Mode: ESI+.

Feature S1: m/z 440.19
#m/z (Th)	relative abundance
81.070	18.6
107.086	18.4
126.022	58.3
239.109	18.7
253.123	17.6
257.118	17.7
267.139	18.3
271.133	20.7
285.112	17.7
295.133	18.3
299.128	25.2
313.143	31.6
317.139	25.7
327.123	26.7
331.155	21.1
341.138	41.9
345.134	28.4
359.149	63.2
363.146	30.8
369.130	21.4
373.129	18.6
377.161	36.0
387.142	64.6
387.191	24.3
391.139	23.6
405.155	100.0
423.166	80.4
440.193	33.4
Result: By mass alone: 107.086 C8H11+, 81.070 C6H9+. Elutes at 5.2 min.

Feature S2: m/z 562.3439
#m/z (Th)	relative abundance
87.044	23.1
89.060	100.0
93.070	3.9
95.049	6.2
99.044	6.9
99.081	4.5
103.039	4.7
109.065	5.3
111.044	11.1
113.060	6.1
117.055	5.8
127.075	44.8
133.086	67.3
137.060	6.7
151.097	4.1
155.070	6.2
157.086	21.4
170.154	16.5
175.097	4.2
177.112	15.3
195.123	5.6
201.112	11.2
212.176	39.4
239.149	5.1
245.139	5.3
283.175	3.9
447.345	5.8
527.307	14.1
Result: By mass alone: 170.154 C10H20NO+, 157.086 C8H13O3+, 155.070 C8H11O3+, 137.060 C8H9O2+, 133.086 C6H13O3+, 127.075 C7H11O2+, 117.055 C5H9O3+, 113.060 C6H9O2+, 111.044 C6H7O2+, 109.065 C7H9O+, 99.044 C5H7O2+, 95.049 C6H7O+, 89.060 C4H9O2+, 87.044 C4H7O2+. Possible markers: 133.086 (polyethylene glycol unit), 89.060 (polyethylene glycol unit). Elutes at 5.2 min.

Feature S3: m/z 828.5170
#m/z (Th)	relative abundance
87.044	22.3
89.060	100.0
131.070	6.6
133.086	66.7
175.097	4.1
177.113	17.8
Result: By mass alone: 133.086 C6H13O3+, 131.070 C6H11O3+, 89.060 C4H9O2+, 87.044 C4H7O2+. Possible markers: 133.086 (polyethylene glycol unit), 89.060 (polyethylene glycol unit). Elutes at 5.2 min.

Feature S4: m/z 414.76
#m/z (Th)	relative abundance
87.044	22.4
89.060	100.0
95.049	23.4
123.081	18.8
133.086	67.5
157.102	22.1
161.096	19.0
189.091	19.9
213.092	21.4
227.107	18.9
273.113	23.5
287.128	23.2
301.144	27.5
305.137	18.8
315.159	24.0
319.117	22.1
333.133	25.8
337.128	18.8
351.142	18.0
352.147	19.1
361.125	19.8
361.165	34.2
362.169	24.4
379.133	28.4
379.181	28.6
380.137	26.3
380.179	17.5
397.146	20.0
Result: By mass alone: 157.102 C12H13+, 133.086 C6H13O3+, 123.081 C8H11O+, 95.049 C6H7O+, 89.060 C4H9O2+, 87.044 C4H7O2+. Possible markers: 133.086 (polyethylene glycol unit), 89.060 (polyethylene glycol unit). Elutes at 5.2 min.

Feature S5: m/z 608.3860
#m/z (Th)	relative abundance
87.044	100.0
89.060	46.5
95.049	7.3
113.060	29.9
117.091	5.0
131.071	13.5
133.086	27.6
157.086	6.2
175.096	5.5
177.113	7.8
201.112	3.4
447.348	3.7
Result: By mass alone: 157.086 C8H13O3+, 133.086 C6H13O3+, 131.071 C6H11O3+, 117.091 C6H13O2+, 113.060 C6H9O2+, 95.049 C6H7O+, 89.060 C4H9O2+, 87.044 C4H7O2+. Possible markers: 133.086 (polyethylene glycol unit), 89.060 (polyethylene glycol unit). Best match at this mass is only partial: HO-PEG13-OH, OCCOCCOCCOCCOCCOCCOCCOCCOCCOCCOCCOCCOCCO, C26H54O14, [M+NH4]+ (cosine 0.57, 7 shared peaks). Elutes at 5.2 min.

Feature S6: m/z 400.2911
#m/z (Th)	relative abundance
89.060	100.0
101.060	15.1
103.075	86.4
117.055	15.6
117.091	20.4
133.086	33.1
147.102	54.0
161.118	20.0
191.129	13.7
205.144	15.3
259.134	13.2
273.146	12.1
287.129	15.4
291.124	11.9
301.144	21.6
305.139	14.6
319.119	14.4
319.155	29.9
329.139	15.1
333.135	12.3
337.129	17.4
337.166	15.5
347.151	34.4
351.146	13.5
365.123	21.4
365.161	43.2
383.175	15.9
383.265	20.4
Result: By mass alone: 161.118 C8H17O3+, 147.102 C7H15O3+, 133.086 C6H13O3+, 117.091 C6H13O2+, 117.055 C5H9O3+, 103.075 C5H11O2+, 101.060 C5H9O2+, 89.060 C4H9O2+. Possible markers: 133.086 (polyethylene glycol unit), 89.060 (polyethylene glycol unit). Elutes at 5.2 min.

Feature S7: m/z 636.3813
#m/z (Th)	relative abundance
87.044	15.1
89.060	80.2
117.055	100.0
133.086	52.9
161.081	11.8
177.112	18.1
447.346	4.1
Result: By mass alone: 161.081 C7H13O4+, 133.086 C6H13O3+, 117.055 C5H9O3+, 89.060 C4H9O2+, 87.044 C4H7O2+. Possible markers: 133.086 (polyethylene glycol unit), 89.060 (polyethylene glycol unit). Elutes at 5.3 min.

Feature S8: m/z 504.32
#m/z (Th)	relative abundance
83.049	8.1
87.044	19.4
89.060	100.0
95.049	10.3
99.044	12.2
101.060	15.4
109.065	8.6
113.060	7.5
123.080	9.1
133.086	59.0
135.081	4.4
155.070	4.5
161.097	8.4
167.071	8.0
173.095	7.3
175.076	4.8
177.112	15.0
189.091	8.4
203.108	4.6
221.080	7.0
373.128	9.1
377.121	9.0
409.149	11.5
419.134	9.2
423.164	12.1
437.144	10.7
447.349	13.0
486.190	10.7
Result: By mass alone: 167.071 C9H11O3+, 133.086 C6H13O3+, 123.080 C8H11O+, 113.060 C6H9O2+, 109.065 C7H9O+, 101.060 C5H9O2+, 99.044 C5H7O2+, 95.049 C6H7O+, 89.060 C4H9O2+, 87.044 C4H7O2+, 83.049 C5H7O+. Possible markers: 133.086 (polyethylene glycol unit), 89.060 (polyethylene glycol unit). Elutes at 5.3 min.

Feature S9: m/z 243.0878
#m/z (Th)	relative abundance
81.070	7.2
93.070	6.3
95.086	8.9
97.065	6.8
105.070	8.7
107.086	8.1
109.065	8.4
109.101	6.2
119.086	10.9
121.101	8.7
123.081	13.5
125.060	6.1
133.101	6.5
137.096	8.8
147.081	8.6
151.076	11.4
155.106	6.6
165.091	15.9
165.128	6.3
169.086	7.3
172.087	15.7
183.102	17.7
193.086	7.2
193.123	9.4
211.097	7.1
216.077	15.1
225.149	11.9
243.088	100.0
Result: By mass alone: 172.087 C10H10N3+, 165.091 C10H13O2+, 155.106 C9H15O2+, 151.076 C9H11O2+, 137.096 C9H13O+, 133.101 C10H13+, 125.060 C7H9O2+, 123.081 C8H11O+, 121.101 C9H13+, 119.086 C9H11+, 109.101 C8H13+, 109.065 C7H9O+, 107.086 C8H11+, 105.070 C8H9+, 97.065 C6H9O+, 95.086 C7H11+, 93.070 C7H9+, 81.070 C6H9+. Elutes at 5.3 min.

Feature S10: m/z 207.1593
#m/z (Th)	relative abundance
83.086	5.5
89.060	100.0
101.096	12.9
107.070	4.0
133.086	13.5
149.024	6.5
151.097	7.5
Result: By mass alone: 151.097 C6H15O4+, 133.086 C6H13O3+, 101.096 C6H13O+, 89.060 C4H9O2+. Possible markers: 89.060 (polyethylene glycol unit). Elutes at 5.3 min.

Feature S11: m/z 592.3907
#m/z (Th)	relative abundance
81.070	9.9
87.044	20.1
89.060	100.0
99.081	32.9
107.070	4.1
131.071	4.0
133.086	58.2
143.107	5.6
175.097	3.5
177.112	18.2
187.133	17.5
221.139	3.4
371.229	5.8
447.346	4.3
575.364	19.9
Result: By mass alone: 143.107 C8H15O2+, 133.086 C6H13O3+, 99.081 C6H11O+, 89.060 C4H9O2+, 87.044 C4H7O2+, 81.070 C6H9+. Possible markers: 133.086 (polyethylene glycol unit), 89.060 (polyethylene glycol unit). Elutes at 5.3 min.

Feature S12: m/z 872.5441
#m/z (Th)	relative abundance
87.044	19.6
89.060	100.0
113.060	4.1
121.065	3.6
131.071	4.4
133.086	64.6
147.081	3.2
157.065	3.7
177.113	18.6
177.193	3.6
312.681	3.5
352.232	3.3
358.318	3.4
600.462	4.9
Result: By mass alone: 133.086 C6H13O3+, 89.060 C4H9O2+, 87.044 C4H7O2+. Possible markers: 133.086 (polyethylene glycol unit), 89.060 (polyethylene glycol unit). Elutes at 5.3 min.

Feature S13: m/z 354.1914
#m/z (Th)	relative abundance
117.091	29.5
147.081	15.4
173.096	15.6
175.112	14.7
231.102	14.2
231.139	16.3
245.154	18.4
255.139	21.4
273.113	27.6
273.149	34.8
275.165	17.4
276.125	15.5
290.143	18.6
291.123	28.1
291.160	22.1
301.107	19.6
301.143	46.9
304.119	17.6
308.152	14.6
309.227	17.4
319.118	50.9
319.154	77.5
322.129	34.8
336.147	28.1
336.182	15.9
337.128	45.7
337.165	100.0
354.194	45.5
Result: By mass alone: 117.091 C6H13O2+. Elutes at 5.3 min.

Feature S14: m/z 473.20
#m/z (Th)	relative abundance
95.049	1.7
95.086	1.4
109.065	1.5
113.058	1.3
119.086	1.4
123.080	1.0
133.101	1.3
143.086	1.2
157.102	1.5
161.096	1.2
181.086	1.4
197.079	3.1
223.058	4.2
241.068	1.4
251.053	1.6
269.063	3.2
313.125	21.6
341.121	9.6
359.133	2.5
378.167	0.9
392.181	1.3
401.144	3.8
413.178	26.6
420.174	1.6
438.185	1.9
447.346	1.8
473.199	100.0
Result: By mass alone: 157.102 C12H13+, 119.086 C9H11+, 109.065 C7H9O+, 95.086 C7H11+, 95.049 C6H7O+. Elutes at 5.4 min.

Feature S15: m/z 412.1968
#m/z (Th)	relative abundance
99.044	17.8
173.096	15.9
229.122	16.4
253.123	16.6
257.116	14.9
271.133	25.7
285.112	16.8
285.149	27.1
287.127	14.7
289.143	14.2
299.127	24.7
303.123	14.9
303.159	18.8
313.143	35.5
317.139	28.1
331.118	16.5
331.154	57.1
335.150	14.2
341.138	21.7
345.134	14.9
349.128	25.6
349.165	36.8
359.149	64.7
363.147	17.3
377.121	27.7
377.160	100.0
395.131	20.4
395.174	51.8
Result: By mass alone: 99.044 C5H7O2+. Elutes at 5.4 min.

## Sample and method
Source given for the study: environmental samples
Instrument: Q Exactive
Study design: Untargeted LC-MS/MS of solid-phase extracted dissolved organic matter from coral reef waters around Moorea. Samples include reef and mesocosm incubation waters with corals and algae, plus process blanks.
Sample: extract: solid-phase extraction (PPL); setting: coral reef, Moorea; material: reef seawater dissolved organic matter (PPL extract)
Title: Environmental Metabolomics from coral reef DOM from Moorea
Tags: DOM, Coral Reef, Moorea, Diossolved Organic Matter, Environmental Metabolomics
